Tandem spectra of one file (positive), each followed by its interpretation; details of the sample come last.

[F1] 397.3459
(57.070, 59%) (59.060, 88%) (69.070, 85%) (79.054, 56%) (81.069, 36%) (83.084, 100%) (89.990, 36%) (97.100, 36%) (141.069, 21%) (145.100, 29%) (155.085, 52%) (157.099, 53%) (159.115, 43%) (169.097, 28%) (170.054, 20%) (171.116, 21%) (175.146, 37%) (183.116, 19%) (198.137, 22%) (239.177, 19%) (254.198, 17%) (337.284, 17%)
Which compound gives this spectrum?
Best ion formula, uncertain: C28H45O+. This scan alone may not settle the call. Retention 852 s.

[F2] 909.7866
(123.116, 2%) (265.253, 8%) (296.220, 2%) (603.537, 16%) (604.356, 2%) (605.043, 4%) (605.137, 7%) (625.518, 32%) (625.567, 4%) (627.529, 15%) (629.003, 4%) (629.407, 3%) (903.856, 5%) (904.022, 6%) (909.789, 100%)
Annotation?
Likely formula C59H104O6 ([M+H]+, ion C59H105O6+). Retention 852 s.

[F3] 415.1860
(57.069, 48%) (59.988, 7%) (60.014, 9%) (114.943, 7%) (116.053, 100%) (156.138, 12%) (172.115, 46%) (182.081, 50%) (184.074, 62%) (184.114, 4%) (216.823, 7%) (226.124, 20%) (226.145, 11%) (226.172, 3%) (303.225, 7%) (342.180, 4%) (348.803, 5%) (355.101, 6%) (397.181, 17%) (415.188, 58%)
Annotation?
Low-mass fragments fit 156.138 C9H18NO+, 57.069 C4H9+. Retention 855 s.

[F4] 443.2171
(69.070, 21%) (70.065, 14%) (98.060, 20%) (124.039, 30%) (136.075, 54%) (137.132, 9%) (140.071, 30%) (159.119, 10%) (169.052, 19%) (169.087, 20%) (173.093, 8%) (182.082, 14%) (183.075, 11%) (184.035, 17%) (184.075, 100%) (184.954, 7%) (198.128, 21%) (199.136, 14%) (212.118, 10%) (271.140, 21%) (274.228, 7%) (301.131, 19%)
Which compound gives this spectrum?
Low-mass fragments fit 140.071 C7H10NO2+, 137.132 C10H17+, 136.075 C8H10NO+, 124.039 C6H6NO2+, 70.065 C4H8N+, 69.070 C5H9+. Retention 855 s.

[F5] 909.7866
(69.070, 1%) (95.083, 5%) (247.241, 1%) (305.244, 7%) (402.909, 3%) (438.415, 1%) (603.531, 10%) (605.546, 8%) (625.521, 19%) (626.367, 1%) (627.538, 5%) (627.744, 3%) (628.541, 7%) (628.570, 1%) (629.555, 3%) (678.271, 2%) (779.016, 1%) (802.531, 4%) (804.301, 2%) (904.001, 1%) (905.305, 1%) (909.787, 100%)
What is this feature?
Best ion formula, uncertain: C57H106NaO6+. Retention 875 s.

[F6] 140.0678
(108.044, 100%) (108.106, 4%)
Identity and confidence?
Best ion formula, uncertain: C5H11NNaO2+. This scan alone may not settle the call. Much of the strong signal is not assigned to this ion. Retention 884 s.

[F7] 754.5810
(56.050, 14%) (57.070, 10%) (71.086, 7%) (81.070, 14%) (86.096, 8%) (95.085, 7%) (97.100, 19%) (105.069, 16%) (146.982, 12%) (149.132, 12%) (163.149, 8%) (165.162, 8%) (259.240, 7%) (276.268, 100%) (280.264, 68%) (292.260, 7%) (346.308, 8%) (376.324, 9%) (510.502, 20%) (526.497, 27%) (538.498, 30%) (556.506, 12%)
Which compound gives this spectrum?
Likely formula C43H79NO9 ([M+H]+, ion C43H80NO9+). Confidence 0.86. Retention 898 s.
Peaks:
  56.050: C3H6N+
  57.070: C4H9+
  71.086: C5H11+
  81.070: C6H9+
  86.096: C5H12N+
  95.085: C7H11+
  97.100: C7H13+
  105.069: C8H9+
  149.132: C11H17+
  276.268: C19H34N+
  280.264: C18H34NO+
  346.308: C23H40NO+
  510.502: C36H64N+
  526.497: C36H64NO+
  556.506: C37H66NO2+

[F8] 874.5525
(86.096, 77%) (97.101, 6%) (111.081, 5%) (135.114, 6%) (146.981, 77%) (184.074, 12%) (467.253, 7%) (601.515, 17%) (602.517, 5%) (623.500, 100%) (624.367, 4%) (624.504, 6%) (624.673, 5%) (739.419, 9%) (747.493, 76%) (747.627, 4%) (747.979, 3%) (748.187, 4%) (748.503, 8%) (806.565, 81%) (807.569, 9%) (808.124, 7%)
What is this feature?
Low-mass fragments fit 97.101 C7H13+, 86.096 C5H12N+. Retention 914 s.

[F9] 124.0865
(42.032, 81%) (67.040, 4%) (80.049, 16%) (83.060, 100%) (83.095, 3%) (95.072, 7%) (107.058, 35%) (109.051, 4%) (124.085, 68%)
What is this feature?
Low-mass fragments fit 83.060 C4H7N2+, 80.049 C5H6N+. Retention 950 s.

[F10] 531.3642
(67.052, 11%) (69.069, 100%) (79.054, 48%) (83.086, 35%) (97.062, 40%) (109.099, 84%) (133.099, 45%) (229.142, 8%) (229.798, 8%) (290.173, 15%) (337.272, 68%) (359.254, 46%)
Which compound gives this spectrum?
Best ion formula, uncertain: C30H52NaO6+. Retention 965 s.
Peaks:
  69.069: C5H9+
  79.054: C6H7+
  83.086: C6H11+
  97.062: C4H10NaO+
  229.142: C12H21O4+
  337.272: C21H37O3+
  359.254: C21H36NaO3+

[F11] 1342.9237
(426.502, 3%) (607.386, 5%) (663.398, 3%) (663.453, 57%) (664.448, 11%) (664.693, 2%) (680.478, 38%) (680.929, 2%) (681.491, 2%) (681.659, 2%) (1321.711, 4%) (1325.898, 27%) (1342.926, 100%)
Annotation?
The ion is C84H130NO8P2+. This ion alone may not settle the call. Retention 972 s.

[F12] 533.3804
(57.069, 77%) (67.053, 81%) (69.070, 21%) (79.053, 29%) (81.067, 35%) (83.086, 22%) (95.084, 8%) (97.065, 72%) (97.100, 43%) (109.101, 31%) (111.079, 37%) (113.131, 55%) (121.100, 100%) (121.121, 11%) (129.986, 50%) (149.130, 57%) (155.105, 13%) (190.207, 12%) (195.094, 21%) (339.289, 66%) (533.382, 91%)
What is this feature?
Low-mass fragments fit 121.100 C9H13+, 109.101 C8H13+, 97.065 C6H9O+, 83.086 C6H11+, 69.070 C5H9+, 57.069 C4H9+. Retention 989 s.

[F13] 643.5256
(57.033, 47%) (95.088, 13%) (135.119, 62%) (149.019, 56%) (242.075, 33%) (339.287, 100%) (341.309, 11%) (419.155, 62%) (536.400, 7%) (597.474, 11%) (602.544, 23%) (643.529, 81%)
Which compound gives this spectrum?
Best ion formula, uncertain: C39H72NaO5+. Much of the strong signal is not assigned to this ion. Retention 990 s.

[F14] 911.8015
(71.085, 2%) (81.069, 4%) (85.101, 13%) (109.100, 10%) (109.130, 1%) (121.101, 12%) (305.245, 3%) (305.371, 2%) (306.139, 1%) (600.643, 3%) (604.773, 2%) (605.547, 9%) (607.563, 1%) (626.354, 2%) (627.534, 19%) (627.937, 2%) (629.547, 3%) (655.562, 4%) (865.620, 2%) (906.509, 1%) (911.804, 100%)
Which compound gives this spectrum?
Low-mass fragments fit 121.101 C9H13+, 85.101 C6H13+, 81.069 C6H9+, 71.085 C5H11+. Retention 993 s.

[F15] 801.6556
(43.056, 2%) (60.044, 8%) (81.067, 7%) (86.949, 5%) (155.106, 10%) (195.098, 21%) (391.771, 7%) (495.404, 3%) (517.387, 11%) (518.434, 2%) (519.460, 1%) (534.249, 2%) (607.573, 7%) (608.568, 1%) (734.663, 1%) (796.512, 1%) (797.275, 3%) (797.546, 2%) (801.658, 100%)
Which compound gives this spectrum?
Low-mass fragments fit 155.106 C9H15O2+, 60.044 C2H6NO+. Retention 1009 s.

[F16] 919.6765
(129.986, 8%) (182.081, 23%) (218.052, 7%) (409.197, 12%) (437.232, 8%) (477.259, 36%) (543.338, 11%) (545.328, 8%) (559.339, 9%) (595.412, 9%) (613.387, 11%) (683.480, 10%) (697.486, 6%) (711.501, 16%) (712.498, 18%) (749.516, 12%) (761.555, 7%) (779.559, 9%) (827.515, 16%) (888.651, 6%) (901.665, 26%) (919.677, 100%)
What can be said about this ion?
Best ion formula, uncertain: C56H91N2O8+. Confidence 0.57. Retention 1022 s.
Peaks:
  182.081: C9H12NO3+
  409.197: C20H29N2O7+
  437.232: C27H33O5+
  477.259: C25H37N2O7+
  697.486: C42H67NO7+•
  712.498: C42H68N2O7+•
  761.555: C48H75NO6+•
  901.665: C56H89N2O7+ (loss of H2O)
  919.677: precursor

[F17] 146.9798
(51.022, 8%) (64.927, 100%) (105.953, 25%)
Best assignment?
Reads as inorganic or metal-containing ion. Confidence 0.65. Retention 1032 s.

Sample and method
Organism or sample type: Aspergillus section Flavi
Instrument: Agilent Quadrupole Time-of-Flight LC/MS
Material: agar culture plugs
Medium: Czapek yeast agar (CYA)
Extract: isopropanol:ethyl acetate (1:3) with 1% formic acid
Time: 7 days
Dataset: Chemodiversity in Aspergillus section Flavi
